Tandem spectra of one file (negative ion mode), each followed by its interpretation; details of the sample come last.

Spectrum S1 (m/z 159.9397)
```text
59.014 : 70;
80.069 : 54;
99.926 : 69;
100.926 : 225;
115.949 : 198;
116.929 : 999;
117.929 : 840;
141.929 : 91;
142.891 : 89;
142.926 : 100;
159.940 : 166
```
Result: Reads as inorganic or metal-containing ion. Estimated probability 0.80. Retention time: 1.5 min. Collision energy 40.

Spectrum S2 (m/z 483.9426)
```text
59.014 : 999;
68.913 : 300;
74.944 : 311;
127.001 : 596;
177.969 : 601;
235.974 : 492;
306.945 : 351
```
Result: Reads as inorganic or metal-containing ion. Estimated probability 0.65. Retention time: 1.4 min. Collision energy 40.

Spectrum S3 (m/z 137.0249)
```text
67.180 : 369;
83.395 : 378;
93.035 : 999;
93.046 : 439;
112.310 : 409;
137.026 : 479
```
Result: Tentatively Salicylic acid, O=C(O)c1ccccc1O (C7H6O3, [M-H]-). Retention time: 1.6 min. Collision energy 40.

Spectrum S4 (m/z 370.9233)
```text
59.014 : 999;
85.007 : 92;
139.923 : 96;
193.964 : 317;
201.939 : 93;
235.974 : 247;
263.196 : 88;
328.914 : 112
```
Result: Reads as inorganic or metal-containing ion. Estimated probability 0.80. Retention time: 1.5 min. Collision energy 40.

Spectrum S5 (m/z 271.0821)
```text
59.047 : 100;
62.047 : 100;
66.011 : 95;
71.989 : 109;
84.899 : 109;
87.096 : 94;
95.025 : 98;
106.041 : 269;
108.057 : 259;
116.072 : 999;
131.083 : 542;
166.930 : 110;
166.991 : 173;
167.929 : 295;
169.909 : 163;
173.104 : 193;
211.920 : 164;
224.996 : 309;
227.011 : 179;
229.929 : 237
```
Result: No formula scored well. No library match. The spectrum may be mixed. Retention time: 1.5 min. Collision energy 40.

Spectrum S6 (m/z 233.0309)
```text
59.014 : 999 = C2H3O2-;
66.947 : 59;
70.928 : 51;
73.096 : 52;
74.066 : 48;
99.926 : 377;
101.130 : 51;
115.921 : 84;
116.929 : 104;
125.898 : 64;
151.952 : 74;
172.937 : 57;
188.880 : 130;
188.987 : 70;
189.878 : 170;
205.846 : 104;
213.843 : 58
```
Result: Tentative composition C8H9O8-. Estimated probability 0.64. The spectrum may be mixed. Retention time: 1.5 min. Collision energy 40.

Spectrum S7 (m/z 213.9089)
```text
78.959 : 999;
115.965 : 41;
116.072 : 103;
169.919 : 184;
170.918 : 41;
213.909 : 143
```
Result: Reads as inorganic or metal-containing ion. Estimated probability 0.80. Retention time: 1.6 min. Collision energy 40.

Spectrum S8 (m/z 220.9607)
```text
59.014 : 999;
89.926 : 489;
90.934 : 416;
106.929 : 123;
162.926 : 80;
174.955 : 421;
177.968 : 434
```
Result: Reads as inorganic or metal-containing ion. Estimated probability 0.80. Retention time: 1.6 min. Collision energy 40.

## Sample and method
Mass spectrometer: Thermo Q Exactive HF hybrid Orbitrap
Preparation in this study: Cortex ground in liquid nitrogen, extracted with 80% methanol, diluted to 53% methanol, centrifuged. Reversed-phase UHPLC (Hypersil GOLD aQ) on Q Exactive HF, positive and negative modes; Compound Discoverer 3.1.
Run type: pooled QC
Sample: chromatography: Reversed phase; Thermo Hypersil GOLD aQ (100 x 2.1mm,1.9um); material: Brain cortex
Project: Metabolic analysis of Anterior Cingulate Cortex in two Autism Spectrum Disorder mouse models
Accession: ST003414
